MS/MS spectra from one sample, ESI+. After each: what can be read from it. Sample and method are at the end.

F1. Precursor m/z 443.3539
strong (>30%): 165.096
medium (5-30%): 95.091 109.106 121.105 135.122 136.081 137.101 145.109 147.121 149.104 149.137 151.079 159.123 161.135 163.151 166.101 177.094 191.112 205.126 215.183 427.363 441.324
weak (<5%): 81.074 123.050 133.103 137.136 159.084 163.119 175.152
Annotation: Tentative composition C29H47O3+. Much of the strong signal is not assigned to this ion. Elutes at 7.4 min.

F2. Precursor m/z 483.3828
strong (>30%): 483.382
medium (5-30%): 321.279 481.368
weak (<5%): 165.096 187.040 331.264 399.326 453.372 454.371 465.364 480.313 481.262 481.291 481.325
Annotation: Tentative composition C30H52NaO3+. This scan alone may not settle the call. Elutes at 8.2 min.

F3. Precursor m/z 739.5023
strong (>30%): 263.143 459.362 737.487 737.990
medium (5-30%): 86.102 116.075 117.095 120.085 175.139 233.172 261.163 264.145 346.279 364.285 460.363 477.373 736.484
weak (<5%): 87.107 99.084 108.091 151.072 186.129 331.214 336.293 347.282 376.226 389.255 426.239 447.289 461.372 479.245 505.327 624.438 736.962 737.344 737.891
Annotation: Tentative composition C42H67N4O7+. This scan alone may not settle the call. Elutes at 7.9 min.

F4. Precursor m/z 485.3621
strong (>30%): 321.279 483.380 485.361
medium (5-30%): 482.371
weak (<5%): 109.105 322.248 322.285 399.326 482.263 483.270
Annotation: Ion formula C29H50NaO4+; adduct and structure open. Another ion of the same compound would help confirm this. Elutes at 8.1 min.

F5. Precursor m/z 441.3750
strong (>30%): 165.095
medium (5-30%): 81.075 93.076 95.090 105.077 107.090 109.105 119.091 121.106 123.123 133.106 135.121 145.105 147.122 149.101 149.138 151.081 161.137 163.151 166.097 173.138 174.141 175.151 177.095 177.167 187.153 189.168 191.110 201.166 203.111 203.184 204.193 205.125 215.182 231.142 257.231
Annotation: Fragment formulas: 215.182 C16H23+, 205.125 C13H17O2+, 201.166 C15H21+. Tentative composition C30H49O2+. Much of the strong signal is not assigned to this ion. Elutes at 7.6 min.

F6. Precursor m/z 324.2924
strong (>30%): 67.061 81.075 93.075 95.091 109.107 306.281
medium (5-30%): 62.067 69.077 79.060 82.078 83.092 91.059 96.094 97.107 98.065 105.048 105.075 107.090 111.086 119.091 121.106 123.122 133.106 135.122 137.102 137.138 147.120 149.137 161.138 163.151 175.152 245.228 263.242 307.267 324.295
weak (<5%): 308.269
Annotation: Precursor loses NH3 to 307.267, H2O to 306.281. Elutes at 7.3 min.

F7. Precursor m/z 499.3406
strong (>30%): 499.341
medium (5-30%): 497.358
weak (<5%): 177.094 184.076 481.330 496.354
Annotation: Tentative composition C29H48NaO5+. This scan alone may not settle the call. Elutes at 8.1 min.

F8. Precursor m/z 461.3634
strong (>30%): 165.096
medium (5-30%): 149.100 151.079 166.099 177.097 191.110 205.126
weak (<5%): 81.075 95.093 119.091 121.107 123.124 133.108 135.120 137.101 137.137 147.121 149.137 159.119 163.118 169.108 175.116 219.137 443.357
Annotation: Tentative composition C29H49O4+. This scan alone may not settle the call. Much of the strong signal is not assigned to this ion. Elutes at 7.4 min.

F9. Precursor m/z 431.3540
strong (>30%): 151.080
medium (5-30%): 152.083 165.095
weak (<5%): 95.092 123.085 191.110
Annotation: Ion formula C28H47O3+; adduct and structure open. This scan alone may not settle the call. Much of the strong signal is not assigned to this ion. Elutes at 7.8 min.

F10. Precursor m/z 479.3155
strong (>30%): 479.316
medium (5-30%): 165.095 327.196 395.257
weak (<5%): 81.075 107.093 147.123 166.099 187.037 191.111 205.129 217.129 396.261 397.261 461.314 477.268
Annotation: Likely formula C29H44O4 ([M+Na]+, ion C29H44NaO4+). Elutes at 7.6 min.

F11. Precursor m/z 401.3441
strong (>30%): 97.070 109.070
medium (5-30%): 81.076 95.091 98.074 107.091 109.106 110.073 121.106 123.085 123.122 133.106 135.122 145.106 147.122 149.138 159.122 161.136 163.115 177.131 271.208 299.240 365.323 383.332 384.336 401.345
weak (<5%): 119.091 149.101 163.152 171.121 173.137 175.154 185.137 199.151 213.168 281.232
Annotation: Fragment formulas: 383.332 C27H43O+, 365.323 C27H41+, 299.240 C21H31O+. Likely formula C27H44O2 ([M+H]+, ion C27H45O2+). Much of the strong signal is not assigned to this ion. Elutes at 8.2 min.

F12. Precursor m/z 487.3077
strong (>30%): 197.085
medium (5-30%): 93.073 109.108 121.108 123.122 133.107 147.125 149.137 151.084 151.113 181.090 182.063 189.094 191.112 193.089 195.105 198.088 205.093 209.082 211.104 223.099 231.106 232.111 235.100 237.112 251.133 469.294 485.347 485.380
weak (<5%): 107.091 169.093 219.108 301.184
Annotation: Main product ions: 469.294 C29H41O5+, 237.112 C13H17O4+, 235.100 C13H15O4+, 223.099 C12H15O4+, 209.082 C11H13O4+, 151.113 C10H15O+. Tentative composition C29H43O6+. Much of the strong signal is not assigned to this ion. Elutes at 8.0 min.

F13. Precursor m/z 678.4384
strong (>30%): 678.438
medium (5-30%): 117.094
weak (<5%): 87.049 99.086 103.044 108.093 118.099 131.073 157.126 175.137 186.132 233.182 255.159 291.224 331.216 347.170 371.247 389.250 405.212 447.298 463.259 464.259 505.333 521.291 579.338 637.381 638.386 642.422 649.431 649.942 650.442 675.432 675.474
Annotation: Precursor loses CO to 650.442, 2 H2O to 642.422. Elutes at 7.9 min.

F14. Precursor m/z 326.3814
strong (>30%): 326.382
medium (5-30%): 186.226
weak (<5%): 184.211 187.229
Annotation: Tentative composition C22H48N+. This scan alone may not settle the call. Elutes at 7.4 min.

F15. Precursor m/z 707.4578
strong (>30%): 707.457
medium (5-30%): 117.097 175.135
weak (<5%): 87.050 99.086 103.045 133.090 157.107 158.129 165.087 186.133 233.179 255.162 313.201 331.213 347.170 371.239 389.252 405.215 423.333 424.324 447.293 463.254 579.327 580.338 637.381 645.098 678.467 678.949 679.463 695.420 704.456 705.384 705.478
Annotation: Tentative composition C34H68NaO13+. This scan alone may not settle the call. Elutes at 8.2 min.

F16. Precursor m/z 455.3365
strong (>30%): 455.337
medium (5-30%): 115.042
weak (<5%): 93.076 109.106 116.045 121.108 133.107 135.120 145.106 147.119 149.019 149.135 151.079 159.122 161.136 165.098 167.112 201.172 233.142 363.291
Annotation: Tentative composition C24H48NaO6+. Elutes at 7.3 min.

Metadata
Sample origin: Mus musculus
Acquired on: impact
This injection: treatment: uninfected control; material: feces; extract: 50% methanol; health: healthy; infection phase: pre; method: LC-MS C18 positive ESI, maXis Impact; time: day 0 post-infection; latitude and longitude as deposited: 32.84 N, 117.26 W
Repository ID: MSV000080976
